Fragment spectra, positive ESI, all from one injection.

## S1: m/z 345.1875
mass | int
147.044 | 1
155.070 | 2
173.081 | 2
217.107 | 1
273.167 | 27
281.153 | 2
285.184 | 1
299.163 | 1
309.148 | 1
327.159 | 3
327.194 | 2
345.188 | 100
Tentatively CCCCOCCOCCOCCOCCOCCC(=O)O (C15H30O7, [M+Na]+). Eluted at 15.3 min.
Annotated peaks: 345.188: C15H30NaO7+ precursor | 273.167: C12H26NaO5+ (loss of C3H4O2) | 173.081: C8H13O4+ | 155.070: C8H11O3+
Candidates for C15H30O7 [M+Na]+, with the chance of each: CCCCOCCOCCOCCOCCOCCC(=O)O (0.51) | not listed (0.49)

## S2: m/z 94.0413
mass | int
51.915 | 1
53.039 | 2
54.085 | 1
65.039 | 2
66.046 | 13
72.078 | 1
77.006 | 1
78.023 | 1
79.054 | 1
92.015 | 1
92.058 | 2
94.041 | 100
Neutral losses: CO to 66.046. By mass alone: 65.039 C5H5+, 53.039 C4H5+. Eluted at 15.1 min.

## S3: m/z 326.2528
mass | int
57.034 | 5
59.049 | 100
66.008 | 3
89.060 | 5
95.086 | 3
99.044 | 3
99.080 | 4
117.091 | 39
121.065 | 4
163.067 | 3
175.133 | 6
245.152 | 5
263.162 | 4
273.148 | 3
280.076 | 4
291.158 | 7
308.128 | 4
Tentatively PPG (5), CC(O)COC(C)COC(C)COC(C)COC(C)CO (C15H32O6, [M+NH4]+). Class: Organooxygen compounds. Eluted at 15.1 min.
Annotated peaks: 175.133: C9H19O3+ | 117.091: C6H13O2+ | 99.080: C6H11O+ | 89.060: C4H9O2+ | 59.049: C3H7O+ | 57.034: C3H5O+
Candidates for C15H32O6 [M+NH4]+, with the chance of each: PPG (5), CC(O)COC(C)COC(C)COC(C)COC(C)CO (0.51) | not listed (0.49)

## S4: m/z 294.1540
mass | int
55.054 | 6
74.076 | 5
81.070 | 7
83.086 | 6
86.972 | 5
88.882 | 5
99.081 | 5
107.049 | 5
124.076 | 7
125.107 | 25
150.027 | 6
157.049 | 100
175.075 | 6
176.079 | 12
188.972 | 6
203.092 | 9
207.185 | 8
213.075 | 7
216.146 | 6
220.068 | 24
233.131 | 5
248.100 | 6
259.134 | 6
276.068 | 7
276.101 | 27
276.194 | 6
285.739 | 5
Tentative composition C12H24NO7+. This ion alone may not settle the call. Eluted at 15.2 min.
Annotated peaks: 213.075: C10H13O5+ (loss of C2H11NO2) | 203.092: C9H15O5+ (loss of C3H9NO2) | 175.075: C11H11O2+ | 157.049: C7H9O4+ | 107.049: C7H7O+ | 99.081: C6H11O+ | 83.086: C6H11+ | 81.070: C6H9+ | 55.054: C4H7+

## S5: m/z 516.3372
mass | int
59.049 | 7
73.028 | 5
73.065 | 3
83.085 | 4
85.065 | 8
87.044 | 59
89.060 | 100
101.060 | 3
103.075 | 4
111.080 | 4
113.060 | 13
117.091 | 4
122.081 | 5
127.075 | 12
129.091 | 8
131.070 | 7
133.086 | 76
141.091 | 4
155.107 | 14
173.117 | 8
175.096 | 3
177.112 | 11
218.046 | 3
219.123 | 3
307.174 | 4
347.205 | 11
Tentative composition C23H50NO11+. Eluted at 15.1 min.
Annotated peaks: 177.112: C8H17O4+ | 173.117: C9H17O3+ | 155.107: C9H15O2+ | 141.091: C8H13O2+ | 133.086: C6H13O3+ | 131.070: C6H11O3+ | 129.091: C7H13O2+ | 127.075: C7H11O2+ | 113.060: C6H9O2+ | 89.060: C4H9O2+ | 87.044: C4H7O2+ | 85.065: C5H9O+ | 73.028: C3H5O2+ | 59.049: C3H7O+
Candidates for C23H46O11 [M+NH4]+, with the chance of each: C=CCOCCOCCOCCOCCOCCOCCOCCOCCOCCOCCO (0.15) | C=C(C)OCCOCCOCCOCCOCCOCCOCCOCCOCCOCCO (in silico) (0.07) | not listed (0.78)

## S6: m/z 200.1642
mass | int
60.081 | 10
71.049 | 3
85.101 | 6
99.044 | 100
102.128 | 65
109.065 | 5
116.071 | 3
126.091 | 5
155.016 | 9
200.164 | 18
Likely formula C11H21NO2 ([M+H]+, ion C11H22NO2+). Eluted at 15.2 min.
Annotated peaks: 200.164: C11H22NO2+ precursor | 126.091: C7H12NO+ (loss of C4H10O) | 109.065: C7H9O+ (loss of C4H13NO) | 102.128: C6H16N+ (loss of C5H6O2) | 99.044: C5H7O2+ | 85.101: C6H13+ | 60.081: C3H10N+
Candidates for C11H21NO2 [M+H]+, with the chance of each: N-hexyl-4-oxopentanamide, CCCCCCNC(=O)CCC(C)=O (0.43) | not listed (0.57)

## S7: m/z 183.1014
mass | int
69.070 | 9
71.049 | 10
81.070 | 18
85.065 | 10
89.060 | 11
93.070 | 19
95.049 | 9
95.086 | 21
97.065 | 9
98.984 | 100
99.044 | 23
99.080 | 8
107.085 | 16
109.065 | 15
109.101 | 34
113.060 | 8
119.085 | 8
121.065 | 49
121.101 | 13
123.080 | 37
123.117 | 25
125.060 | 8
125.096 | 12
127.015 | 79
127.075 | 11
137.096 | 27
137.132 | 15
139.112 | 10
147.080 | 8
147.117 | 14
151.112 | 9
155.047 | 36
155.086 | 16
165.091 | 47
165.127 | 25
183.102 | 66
Likely formula C10H14O3 ([M+H]+, ion C10H15O3+). Eluted at 15.1 min.
Annotated peaks: 183.102: C10H15O3+ precursor | 165.091: C10H13O2+ (loss of H2O) | 147.080: C10H11O+ (loss of 2 H2O) | 139.112: C9H15O+ (loss of CO2) | 137.096: C9H13O+ (loss of CH2O2) | 127.075: C7H11O2+ (loss of C3H4O) | 125.096: C8H13O+ (loss of C2H2O2) | 125.060: C7H9O2+ (loss of C3H6O) | 123.080: C8H11O+ (loss of C2H4O2) | 121.101: C9H13+ (loss of CH2O3) | 121.065: C8H9O+ (loss of C2H6O2) | 119.085: C9H11+ (loss of CH2O2 + H2O) | 113.060: C6H9O2+ (loss of C4H6O) | 109.101: C8H13+ (loss of C2H2O3) | 109.065: C7H9O+ (loss of C3H6O2) | 107.085: C8H11+ (loss of C2H4O3) | 99.080: C6H11O+ (loss of C4H4O2) | 99.044: C5H7O2+ (loss of C5H8O) | 97.065: C6H9O+ (loss of C4H6O2) | 95.086: C7H11+ (loss of C3H4O3) | 95.049: C6H7O+ (loss of C4H8O2) | 93.070: C7H9+ (loss of C3H6O3) | 89.060: C4H9O2+ (loss of C6H6O) | 85.065: C5H9O+ (loss of C5H6O2) | 81.070: C6H9+ | 71.049: C4H7O+ | 69.070: C5H9+

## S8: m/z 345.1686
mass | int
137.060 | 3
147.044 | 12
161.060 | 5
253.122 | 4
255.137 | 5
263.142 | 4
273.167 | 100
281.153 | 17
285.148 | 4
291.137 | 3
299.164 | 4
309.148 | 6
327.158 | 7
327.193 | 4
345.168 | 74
Likely formula C20H24O5 ([M+H]+, ion C20H25O5+). Eluted at 15.2 min.

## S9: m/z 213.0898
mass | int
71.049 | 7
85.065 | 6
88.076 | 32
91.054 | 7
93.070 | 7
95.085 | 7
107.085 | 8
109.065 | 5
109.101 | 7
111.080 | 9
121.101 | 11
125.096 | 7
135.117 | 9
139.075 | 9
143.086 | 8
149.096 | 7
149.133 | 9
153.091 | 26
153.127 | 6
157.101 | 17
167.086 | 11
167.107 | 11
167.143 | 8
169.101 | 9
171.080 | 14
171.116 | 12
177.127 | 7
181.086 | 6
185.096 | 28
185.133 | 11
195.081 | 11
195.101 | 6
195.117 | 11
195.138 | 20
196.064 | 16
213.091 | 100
Tentative composition C14H13O2+. This spectrum alone may not be enough to confirm it. Eluted at 15.1 min.

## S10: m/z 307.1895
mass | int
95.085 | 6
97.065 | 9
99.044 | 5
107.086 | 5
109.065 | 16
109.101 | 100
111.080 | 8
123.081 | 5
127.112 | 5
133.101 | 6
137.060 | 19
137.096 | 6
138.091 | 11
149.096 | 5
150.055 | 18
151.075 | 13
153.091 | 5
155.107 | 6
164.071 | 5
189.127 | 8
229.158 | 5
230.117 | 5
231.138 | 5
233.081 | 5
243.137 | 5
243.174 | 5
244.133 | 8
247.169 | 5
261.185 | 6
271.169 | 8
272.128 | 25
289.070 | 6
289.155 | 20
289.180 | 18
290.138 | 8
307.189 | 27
The ion is C18H27O4+. A better scan would help confirm this. Eluted at 15.1 min.
Annotated peaks: 307.189: C18H27O4+ precursor | 289.180: C18H25O3+ (loss of H2O) | 271.169: C18H23O2+ (loss of 2 H2O) | 261.185: C17H25O2+ (loss of CH2O2) | 247.169: C16H23O2+ (loss of C2H4O2) | 243.174: C17H23O+ (loss of CH2O2 + H2O) | 243.137: C16H19O2+ (loss of C2H8O2) | 231.138: C15H19O2+ (loss of C3H8O2) | 229.158: C16H21O+ (loss of C2H6O3) | 189.127: C13H17O+ | 155.107: C9H15O2+ | 153.091: C9H13O2+ | 151.075: C9H11O2+ | 149.096: C10H13O+ | 137.096: C9H13O+ | 137.060: C8H9O2+ | 133.101: C10H13+ | 127.112: C8H15O+ | 123.081: C8H11O+ | 111.080: C7H11O+ | 109.101: C8H13+ | 109.065: C7H9O+ | 107.086: C8H11+ | 99.044: C5H7O2+ | 97.065: C6H9O+ | 95.085: C7H11+

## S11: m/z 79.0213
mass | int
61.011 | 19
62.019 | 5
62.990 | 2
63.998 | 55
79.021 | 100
Best structure, with high confidence: Dimethyl sulfoxide, C[S+](C)[O-] (C2H6OS, [M+H]+). Eluted at 15.2 min.
Annotated peaks: 79.021: C2H7OS+ precursor | 61.011: C2H5S+ (loss of H2O)
Candidates for C2H6OS [M+H]+, with the chance of each: Dimethyl sulfoxide, C[S+](C)[O-] (0.90) | not listed (0.10)

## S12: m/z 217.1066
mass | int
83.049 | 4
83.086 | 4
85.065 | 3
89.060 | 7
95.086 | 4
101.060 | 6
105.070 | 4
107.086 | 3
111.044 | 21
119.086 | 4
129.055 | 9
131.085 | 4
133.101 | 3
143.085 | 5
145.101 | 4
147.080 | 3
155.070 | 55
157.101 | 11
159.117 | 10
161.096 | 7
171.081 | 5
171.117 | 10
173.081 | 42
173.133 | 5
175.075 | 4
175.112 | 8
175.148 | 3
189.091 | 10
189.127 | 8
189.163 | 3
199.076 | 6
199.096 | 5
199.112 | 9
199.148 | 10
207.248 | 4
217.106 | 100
Likely formula C10H16O5 ([M+H]+, ion C10H17O5+). Eluted at 15.2 min.
Annotated peaks: 217.106: C10H17O5+ precursor | 199.096: C10H15O4+ (loss of H2O) | 173.081: C8H13O4+ (loss of C2H4O) | 155.070: C8H11O3+ (loss of C2H6O2) | 129.055: C6H9O3+ (loss of C4H8O2) | 119.086: C9H11+ (loss of CH6O5) | 111.044: C6H7O2+ | 107.086: C8H11+ | 105.070: C8H9+ | 101.060: C5H9O2+ | 95.086: C7H11+ | 89.060: C4H9O2+ | 85.065: C5H9O+ | 83.086: C6H11+ | 83.049: C5H7O+
Candidates, with the chance of each: Lactone G (AA-DEG), O=C1CCCCC(=O)OCCOCCO1 as [M+H]+ (0.30) | bis(2-hydroxyethyl) hexanedioate, O=C(CCCCC(=O)OCCO)OCCO as [M+H-H2O]+ (0.06) | not listed (0.64)

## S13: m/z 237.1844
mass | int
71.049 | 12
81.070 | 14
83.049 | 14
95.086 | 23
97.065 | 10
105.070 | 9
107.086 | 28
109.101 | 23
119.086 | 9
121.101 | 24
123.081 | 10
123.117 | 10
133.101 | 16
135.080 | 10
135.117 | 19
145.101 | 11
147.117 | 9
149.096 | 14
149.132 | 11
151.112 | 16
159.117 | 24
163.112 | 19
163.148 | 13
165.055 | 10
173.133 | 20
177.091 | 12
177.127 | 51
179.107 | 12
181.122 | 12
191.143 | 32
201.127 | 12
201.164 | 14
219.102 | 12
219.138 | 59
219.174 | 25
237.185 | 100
Likely formula C15H24O2 ([M+H]+, ion C15H25O2+). Eluted at 15.1 min.
Annotated peaks: 237.185: C15H25O2+ precursor | 219.174: C15H23O+ (loss of H2O) | 201.164: C15H21+ (loss of 2 H2O) | 191.143: C13H19O+ (loss of C2H6O) | 181.122: C11H17O2+ (loss of C4H8) | 179.107: C11H15O2+ (loss of C4H10) | 177.127: C12H17O+ (loss of C3H8O) | 173.133: C13H17+ (loss of C2H8O2) | 163.148: C12H19+ (loss of C3H6O2) | 163.112: C11H15O+ (loss of C4H10O) | 159.117: C12H15+ (loss of C3H10O2) | 151.112: C10H15O+ (loss of C5H10O) | 149.132: C11H17+ (loss of C4H8O2) | 149.096: C10H13O+ (loss of C5H12O) | 147.117: C11H15+ (loss of C4H10O2) | 135.117: C10H15+ | 135.080: C9H11O+ | 133.101: C10H13+ | 123.117: C9H15+ | 123.081: C8H11O+ | 121.101: C9H13+ | 119.086: C9H11+ | 109.101: C8H13+ | 107.086: C8H11+ | 105.070: C8H9+ | 97.065: C6H9O+ | 95.086: C7H11+ | 83.049: C5H7O+ | 81.070: C6H9+ | 71.049: C4H7O+

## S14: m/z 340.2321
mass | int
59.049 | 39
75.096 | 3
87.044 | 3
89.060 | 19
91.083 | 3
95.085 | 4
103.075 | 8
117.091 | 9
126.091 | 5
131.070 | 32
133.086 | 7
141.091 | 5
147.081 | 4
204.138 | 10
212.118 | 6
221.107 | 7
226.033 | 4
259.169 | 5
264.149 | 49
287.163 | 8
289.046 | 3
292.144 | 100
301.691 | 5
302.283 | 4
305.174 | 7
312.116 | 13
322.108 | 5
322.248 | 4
The ion is C15H34NO7+. A better scan would help confirm this. Eluted at 15.2 min.

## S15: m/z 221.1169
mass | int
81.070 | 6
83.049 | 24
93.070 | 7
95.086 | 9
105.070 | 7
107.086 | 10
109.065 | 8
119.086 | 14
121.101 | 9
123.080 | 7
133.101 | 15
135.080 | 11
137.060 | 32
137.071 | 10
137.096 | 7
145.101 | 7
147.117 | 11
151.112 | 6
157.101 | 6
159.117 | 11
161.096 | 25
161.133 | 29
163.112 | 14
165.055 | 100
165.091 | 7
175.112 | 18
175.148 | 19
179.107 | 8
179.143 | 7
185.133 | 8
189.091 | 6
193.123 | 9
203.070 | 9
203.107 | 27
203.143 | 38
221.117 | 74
Likely formula C13H16O3 ([M+H]+, ion C13H17O3+). Eluted at 15.2 min.
Annotated peaks: 221.117: C13H17O3+ precursor | 203.107: C13H15O2+ (loss of H2O) | 193.123: C12H17O2+ (loss of CO) | 189.091: C12H13O2+ (loss of CH4O) | 179.107: C11H15O2+ (loss of C2H2O) | 175.112: C12H15O+ (loss of CH2O2) | 165.091: C10H13O2+ (loss of C3H4O) | 165.055: C9H9O3+ (loss of C4H8) | 163.112: C11H15O+ (loss of C2H2O2) | 161.096: C11H13O+ (loss of C2H4O2) | 159.117: C12H15+ (loss of CH2O3) | 157.101: C12H13+ (loss of CH2O2 + H2O) | 151.112: C10H15O+ (loss of C3H2O2) | 147.117: C11H15+ (loss of C2H2O3) | 145.101: C11H13+ (loss of C2H4O3) | 137.096: C9H13O+ (loss of C4H4O2) | 137.060: C8H9O2+ (loss of C5H8O) | 135.080: C9H11O+ (loss of C4H6O2) | 133.101: C10H13+ (loss of C3H4O3) | 123.080: C8H11O+ (loss of C5H6O2) | 121.101: C9H13+ | 119.086: C9H11+ | 109.065: C7H9O+ | 107.086: C8H11+ | 105.070: C8H9+ | 95.086: C7H11+ | 93.070: C7H9+ | 83.049: C5H7O+ | 81.070: C6H9+

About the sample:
Instrument: Q Exactive HF
This injection: extract: solid-phase extraction (HLB disk), acetonitrile/water 10:90; setting: river, Luxembourg monitoring; method: LC-HRMS Q Exactive HF, positive mode; material: river surface water
Study: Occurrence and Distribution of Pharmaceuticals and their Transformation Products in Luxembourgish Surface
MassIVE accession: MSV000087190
